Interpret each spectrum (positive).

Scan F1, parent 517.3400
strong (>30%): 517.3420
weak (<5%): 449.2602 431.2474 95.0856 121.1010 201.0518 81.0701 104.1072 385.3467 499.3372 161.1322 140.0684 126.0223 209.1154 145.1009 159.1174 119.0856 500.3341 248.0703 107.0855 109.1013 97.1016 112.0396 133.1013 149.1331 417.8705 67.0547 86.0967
Fragments with one fitting formula: 161.1322 C12H17+, 159.1174 C12H15+, 149.1331 C11H17+, 145.1009 C11H13+, 133.1013 C10H13+, 121.1010 C9H13+, 119.0856 C9H11+, 112.0396 C5H6NO2+, 109.1013 C8H13+, 107.0855 C8H11+, 104.1072 C5H14NO+, 97.1016 C7H13+, 95.0856 C7H11+, 86.0967 C5H12N+, 81.0701 C6H9+, 67.0547 C5H7+. Commonly read as 104.1072 (choline), 86.0967 (leucine or isoleucine immonium), though other structures fit. Eluted at 300 s.

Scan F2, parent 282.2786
strong (>30%): 282.2786 [C18H36NO+ precursor]
medium (5-30%): 133.0648 252.2683 [C17H34N+ (CH2O lost)] 69.0702 [C5H9+] 95.0856 [C7H11+] 264.2677 [C18H34N+ (H2O lost)] 81.0700 [C6H9+] 83.0857 [C6H11+] 57.0704 [C4H9+] 67.0548 [C5H7+] 56.0500 [C3H6N+] 97.1012 [C7H13+] 109.1012 [C8H13+] 55.0547 [C4H7+] 71.0859 [C5H11+] 242.2845 93.0699 [C7H9+]
weak (<5%): 121.1012 [C9H13+] 107.0856 [C8H11+] 123.1166 [C9H15+] 79.0544 [C6H7+] 253.2721 135.1169 [C10H15+] 134.0683 85.1013 [C6H13+] 265.2724 111.1168 [C8H15+] 149.1320 [C11H17+]
The ion is C18H36NO+. Eluted at 301 s.

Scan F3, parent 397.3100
strong (>30%): 379.3141
medium (5-30%): 380.3174 95.0856 [C7H11+] 85.0285 [C4H5O2+] 81.0702 [C6H9+] 161.1323 [C12H17+] 109.1012 [C8H13+] 159.1167 [C12H15+] 147.1171 [C11H15+] 121.1012 [C9H13+] 133.1013 [C10H13+] 119.0858 [C9H11+] 107.0857 [C8H11+] 145.1011 [C11H13+] 135.1166 [C10H15+] 105.0701 [C8H9+] 93.0700 [C7H9+] 201.1637 [C15H21+] 175.1484 [C13H19+] 189.1629 [C14H21+]
The ion is C27H41O2+. Eluted at 302 s.

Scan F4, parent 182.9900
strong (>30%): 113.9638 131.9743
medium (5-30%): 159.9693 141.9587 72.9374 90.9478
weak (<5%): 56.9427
Likely inorganic or metal-containing ion. Eluted at 303 s.

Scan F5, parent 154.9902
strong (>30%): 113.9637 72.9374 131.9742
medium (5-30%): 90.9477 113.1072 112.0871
Likely inorganic or metal-containing ion. Eluted at 303 s.

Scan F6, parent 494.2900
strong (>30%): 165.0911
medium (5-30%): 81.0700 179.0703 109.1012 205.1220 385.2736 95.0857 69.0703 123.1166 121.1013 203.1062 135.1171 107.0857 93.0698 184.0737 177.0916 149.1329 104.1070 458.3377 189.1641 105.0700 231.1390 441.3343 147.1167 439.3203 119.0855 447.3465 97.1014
Fragments with one fitting formula: 149.1329 C11H17+, 147.1167 C11H15+, 135.1171 C10H15+, 123.1166 C9H15+, 121.1013 C9H13+, 119.0855 C9H11+, 109.1012 C8H13+, 107.0857 C8H11+, 105.0700 C8H9+, 104.1070 C5H14NO+, 97.1014 C7H13+, 95.0857 C7H11+, 93.0698 C7H9+, 81.0700 C6H9+, 69.0703 C5H9+. Candidate ion formulas, none certain: C30H40NO5+ 0.38. Eluted at 303 s.

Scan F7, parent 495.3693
strong (>30%): 165.0911 [C10H13O2+]
medium (5-30%): 81.0700 [C6H9+] 179.0703 [C10H11O3+] 205.1225 [C13H17O2+] 95.0856 [C7H11+] 109.1012 [C8H13+] 385.2737 184.0729 [C9H12O4+•] 166.0942 107.0857 [C8H11+] 123.1169 [C9H15+] 203.1070 [C13H15O2+] 69.0703 [C5H9+] 137.1326 [C10H17+] 104.1071 135.1168 [C10H15+] 93.0701 [C7H9+] 121.1014 [C9H13+] 149.1325 [C11H17+] 155.1431 [C10H19O+] 441.3349 [C29H45O3+ (3 H2O lost)] 83.0857 [C6H11+] 189.1638 [C14H21+] 97.1013 [C7H13+]
Likely formula C29H50O6 ([M+H]+, ion C29H51O6+). Eluted at 304 s.

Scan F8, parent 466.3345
strong (>30%): 75.0266 [C3H7S+] 126.0219 [C2H8NO3S+] 430.3133 [C27H44NOS+ (2 H2O lost)] 95.0856 [C7H11+] 151.0754 [C9H11O2+] 431.3185 413.3044
medium (5-30%): 92.0531 [C3H10NS+] 121.1016 [C9H13+] 135.1163 [C10H15+] 109.1012 [C8H13+] 81.0701 [C6H9+] 201.1646 [C15H21+] 339.2674 [C24H35O+] 85.0285 [C4H5O2+] 223.1698 [C14H23O2+] 69.0703 [C5H9+] 93.0699 [C7H9+] 348.1847 215.1793 [C16H23+] 147.1170 [C11H15+] 224.0588 191.1063 [C12H15O2+] 161.1324 [C12H17+] 106.0651 [C7H8N+] 187.1486 [C14H19+] 119.0858 [C9H11+] 173.1327 [C13H17+]
Tentatively CSCCNC(=O)CCC(C)C1CCC2C3CCC4CC(O)CCC4(C)C3CC(O)C12C (C27H47NO3S, [M+H]+). Eluted at 304 s.
Candidates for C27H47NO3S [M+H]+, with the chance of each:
  CSCCNC(=O)CCC(C)C1CCC2C3CCC4CC(O)CCC4(C)C3CC(O)C12C: 55%
  CSCCNC(=O)CCC(C)C1CCC2C3C(O)CC4CC(O)CCC4(C)C3CCC12C: 26%
  not listed: 19%

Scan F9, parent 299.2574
strong (>30%): 282.2787 95.0856 [C7H11+] 81.0701 [C6H9+] 57.0704 [C4H9+] 83.0858 [C6H11+] 69.0702 [C5H9+] 71.0858 [C5H11+] 97.1014 [C7H13+]
medium (5-30%): 109.1012 [C8H13+] 67.0547 [C5H7+] 155.1428 [C10H19O+] 123.1167 [C9H15+] 141.1277 [C9H17O+] 299.2576 [C18H35O3+ precursor] 85.1014 [C6H13+] 55.0547 [C4H7+] 121.1010 [C9H13+] 245.2261 [C18H29+ (3 H2O lost)] 111.1169 [C8H15+] 89.0599 252.2691 147.1170 [C11H15+] 133.1013 [C10H13+] 107.0854 [C8H11+] 93.0699 [C7H9+] 119.0854 [C9H11+] 263.2376 [C18H31O+ (2 H2O lost)] 135.1168 [C10H15+]
Likely formula C18H34O3 ([M+H]+, ion C18H35O3+). Eluted at 305 s.
Candidates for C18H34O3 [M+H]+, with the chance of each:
  FA 18:1+1O, CCCCCCCCC1OC1CCCCCCCC(=O)O: 8%
  not listed: 92%

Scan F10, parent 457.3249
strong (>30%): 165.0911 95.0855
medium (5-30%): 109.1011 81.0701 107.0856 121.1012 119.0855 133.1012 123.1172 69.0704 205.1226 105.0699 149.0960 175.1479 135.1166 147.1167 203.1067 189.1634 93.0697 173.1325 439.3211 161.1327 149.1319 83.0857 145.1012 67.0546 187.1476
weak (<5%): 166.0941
Fragments with one fitting formula: 173.1325 C13H17+, 161.1327 C12H17+, 149.1319 C11H17+, 147.1167 C11H15+, 145.1012 C11H13+, 135.1166 C10H15+, 133.1012 C10H13+, 123.1172 C9H15+, 121.1012 C9H13+, 119.0855 C9H11+, 109.1011 C8H13+, 107.0856 C8H11+, 105.0699 C8H9+, 95.0855 C7H11+, 93.0697 C7H9+, 83.0857 C6H11+, 81.0701 C6H9+, 69.0704 C5H9+, 67.0546 C5H7+. Candidate ion formulas, none certain: C24H45N2O6+ 0.09. Eluted at 306 s.

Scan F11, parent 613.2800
strong (>30%): 462.2664 [C22H40NO9+] 126.0217 [C2H8NO3S+] 337.2517 480.2771 [C22H42NO10+] 463.2689 319.2414
medium (5-30%): 140.0682 498.2863 81.0702 [C6H9+] 89.0596 [C4H9O2+] 227.1789 [C17H23+] 147.1169 [C11H15+] 209.1323 95.0854 [C7H11+] 208.0628 [C7H14NO4S+] 107.0855 [C8H11+] 227.1429 [C16H19O+] 133.0859 [C6H13O3+] 121.1012 [C9H13+] 171.1167 [C13H15+] 185.1327 [C14H17+] 123.1168 [C9H15+] 283.1723 [C16H27O2S+] 338.2550 196.9899 [C8H5O4S+] 106.0652 [C7H8N+] 486.9478 270.1126 [C16H16NO3+]
[M+NH4]+ of C26H45NO10S2; a weak lead is 3-Sulfocholyltaurine, CC(CCC(=O)NCCS(=O)(=O)O)C1CCC2C3C(O)CC4CC(OS(=O)(=O)O)CCC4(C)C3CC(O)C12C or something close to it. Likely class: Steroids and steroid derivatives. Eluted at 307 s.
Candidates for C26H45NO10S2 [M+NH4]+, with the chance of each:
  3-Sulfocholyltaurine, CC(CCC(=O)NCCS(=O)(=O)O)C1CCC2C3C(O)CC4CC(OS(=O)(=O)O)CCC4(C)C3CC(O)C12C: 27%
  CC(CCC(=O)NCCS(=O)(=O)O)C1CCC2C3C(OS(=O)(=O)O)CC4CC(O)CCC4(C)C3CC(O)C12C: 14%
  CC(CCC(=O)NCCS(=O)(=O)O)C1CCC2C3C(O)CC4CC(O)CCC4(C)C3CC(OS(=O)(=O)O)C12C (in silico): 3%
  not listed: 56%

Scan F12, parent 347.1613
strong (>30%): 347.1614 [C15H27N2O5S+ precursor]
medium (5-30%): 165.0912 [C10H13O2+] 95.0854 [C7H11+] 90.9766 81.0698 [C6H9+] 80.9481
weak (<5%): 83.0860 [C6H11+] 266.2251 329.2092 93.0696 [C7H9+] 85.1018 [C6H13+] 314.9097 108.9339 109.1016 [C8H13+]
Best ion formula, uncertain: C15H27N2O5S+. The call may need more than this one scan. Eluted at 307 s.

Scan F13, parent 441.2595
strong (>30%): 155.0103 [C3H8O5P+] 85.0285 [C4H5O2+] 98.9842 [H4O4P+] 89.0597 [C4H9O2+]
medium (5-30%): 95.0856 [C7H11+] 109.1013 [C8H13+] 81.0700 [C6H9+] 57.0704 [C4H9+] 69.0702 [C5H9+] 121.1011 [C9H13+] 71.0857 [C5H11+] 85.1013 [C6H13+] 83.0857 [C6H11+] 107.0854 [C8H11+] 133.0859 [C6H13O3+] 97.1011 [C7H13+] 123.1170 [C9H15+] 135.1167 [C10H15+] 59.0496 [C3H7O+] 173.0212 [C3H10O6P+] 133.1011 [C10H13+] 93.0698 [C7H9+] 175.1483 [C13H19+] 147.1166 [C11H15+] 423.3281 229.0470 [C6H14O7P+] 165.0908 [C10H13O2+] 159.1168 [C12H15+]
A weak lead: LPG O-14:1, C20H41O8P, [M+H]+. A better scan would help confirm this. Eluted at 308 s.

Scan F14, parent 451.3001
strong (>30%): 179.0483 162.0218 [C5H8NO3S+] 81.0701 [C6H9+] 95.0856 [C7H11+] 76.0217 [C2H6NS+] 121.1012 [C9H13+] 109.1011 [C8H13+] 69.0702 [C5H9+] 149.1326 [C11H17+]
medium (5-30%): 107.0853 [C8H11+] 144.0114 [C5H6NO2S+] 93.0699 [C7H9+] 135.1173 [C10H15+] 123.1166 [C9H15+] 116.0165 [C4H6NOS+] 451.3047 119.0854 [C9H11+] 148.0042 147.1170 [C11H15+] 97.1015 [C7H13+] 145.1013 [C11H13+] 165.0909 [C10H13O2+] 57.0705 [C4H9+] 89.0598 159.1168 [C12H15+] 83.0857 [C6H11+] 203.1801 [C15H23+] 215.8929
Best ion formula, uncertain: C25H43N2O3S+. Likely class: Carboxylic acids and derivatives. Eluted at 308 s.

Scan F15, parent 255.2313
strong (>30%): 195.1384 69.0702 [C5H9+] 83.0856 [C6H11+] 57.0704 [C4H9+] 71.0857 [C5H11+] 97.1010 [C7H13+] 95.0854 [C7H11+] 149.1332 81.0701 [C6H9+] 121.1012 [C9H13+] 107.0856 [C8H11+] 163.1482 109.1014 [C8H13+] 97.0649 [C6H9O+] 135.1172 [C10H15+] 219.2108 [C16H27+ (2 H2O lost)] 93.0700 [C7H9+] 55.0547 [C4H7+] 125.0961 [C8H13O+]
medium (5-30%): 167.1435 [C11H19O+ (C5H12O lost)] 89.0597 196.1412 123.0553 195.0125 85.1012 [C6H13+] 133.0859 237.2209 [C16H29O+ (H2O lost)] 111.0804 [C7H11O+]
The ion is C16H31O2+. Eluted at 309 s.

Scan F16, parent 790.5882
strong (>30%): 59.0496 [C3H7O+] 117.0910 [C6H13O2+]
medium (5-30%): 175.1328 [C9H19O3+] 57.0339 [C3H5O+] 115.0754 [C6H11O2+]
weak (<5%): 233.1746 [C12H25O4+]
[M+NH4]+ of C39H80O14, probably CC(O)COC(C)COC(C)COC(C)COC(C)COC(C)COC(C)COC(C)COC(C)COC(C)COC(C)COC(C)COC(C)CO. Likely class: Organooxygen compounds. Eluted at 309 s.
Candidates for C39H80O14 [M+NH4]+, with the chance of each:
  CC(O)COC(C)COC(C)COC(C)COC(C)COC(C)COC(C)COC(C)COC(C)COC(C)COC(C)COC(C)COC(C)CO: 77%
  not listed: 23%

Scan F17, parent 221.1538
strong (>30%): 57.0704 [C4H9+] 178.1225 58.0655 119.0493 [C8H7O+]
medium (5-30%): 165.0906 [C10H13O2+ (C4H8 lost)] 90.9767 163.0394 135.0441 [C8H7O2+ (C6H14 lost)] 221.1541 [C14H21O2+ precursor] 111.9682 157.9745 119.0853 [C9H11+]
weak (<5%): 91.0545 [C7H7+] 139.9632 137.0959 [C9H13O+ (C5H8O lost)] 105.0701 [C8H9+]
[M+H]+ of C14H20O2, probably 2,6-Di-tert-butyl-1,4-benzoquinone, CC(C)(C)C1=CC(=O)C=C(C(C)(C)C)C1=O. Eluted at 310 s.
Candidates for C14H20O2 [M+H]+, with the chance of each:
  2,6-Di-tert-butyl-1,4-benzoquinone, CC(C)(C)C1=CC(=O)C=C(C(C)(C)C)C1=O: 81%
  CC(C)(C)C1=CC(=O)C(C(C)(C)C)=CC1=O: 7%
  not listed: 12%

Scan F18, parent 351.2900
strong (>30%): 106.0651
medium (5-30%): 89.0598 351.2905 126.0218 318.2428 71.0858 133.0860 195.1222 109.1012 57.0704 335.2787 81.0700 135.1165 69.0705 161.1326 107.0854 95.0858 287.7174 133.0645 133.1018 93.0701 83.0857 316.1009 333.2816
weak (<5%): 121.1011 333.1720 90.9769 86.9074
Fragments with one fitting formula: 161.1326 C12H17+, 135.1165 C10H15+, 133.1018 C10H13+, 109.1012 C8H13+, 107.0854 C8H11+, 106.0651 C7H8N+, 95.0858 C7H11+, 93.0701 C7H9+, 89.0598 C4H9O2+, 83.0857 C6H11+, 81.0700 C6H9+, 71.0858 C5H11+, 69.0705 C5H9+, 57.0704 C4H9+. Commonly read as 89.0598 (polyethylene glycol unit), though other structures fit. Eluted at 310 s.

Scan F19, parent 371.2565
strong (>30%): 371.2575 [C24H35O3+ precursor] 235.1698 [C15H23O2+]
medium (5-30%): 95.0855 [C7H11+] 109.1013 [C8H13+] 81.0700 [C6H9+] 147.1170 [C11H15+] 121.1010 [C9H13+] 107.0857 [C8H11+] 124.0866 119.0858 [C9H11+] 90.9768 175.1483 [C13H19+] 123.0804 [C8H11O+] 149.1325 [C11H17+] 135.1168 [C10H15+] 161.1329 [C12H17+] 57.0705 [C4H9+] 93.0702 [C7H9+] 111.1164 [C8H15+] 123.1162 [C9H15+] 280.2651 55.0549 [C4H7+] 105.0701 [C8H9+] 353.2467 [C24H33O2+ (H2O lost)] 217.1592 [C15H21O+] 236.1713 83.0858 [C6H11+] 199.1486 [C15H19+]
Tentatively 3-oxochola-4,6-dien-24-oate, CC(CCC(=O)O)C1CCC2C3C=CC4=CC(=O)CCC4(C)C3CCC12C (C24H34O3, [M+H]+). Likely class: Steroids and steroid derivatives. Eluted at 310 s.
Candidates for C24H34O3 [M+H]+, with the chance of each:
  3-oxochola-4,6-dien-24-oate, CC(CCC(=O)O)C1CCC2C3C=CC4=CC(=O)CCC4(C)C3CCC12C: 56%
  CC(CC(=O)O)C1CCC2C3C=CC4=CC(=O)CC(C)C4(C)C3CCC12C: 9%
  CC(CCC(=O)O)C1CCC2C3C=CC4=CCCC(=O)C4(C)C3CCC12C: 7%
  CC(=O)OCC(C)C1CCC2C3C=CC4=CC(=O)CCC4(C)C3CCC12C: 5%
  not listed: 23%

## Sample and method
Species: Mus musculus
MS platform: Q Exactive
Preparation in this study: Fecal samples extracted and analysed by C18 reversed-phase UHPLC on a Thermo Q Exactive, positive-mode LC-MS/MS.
Latitude and longitude as deposited: 42.06 N, 87.67 W
Material: feces
Strain: C57BL/6N
Time: before sleep disruption
Method: C18 RP UHPLC, Q Exactive, positive mode
Treatment: control (no sleep disruption)
Medium: high-fat diet
Dataset: ONR MouseStudy
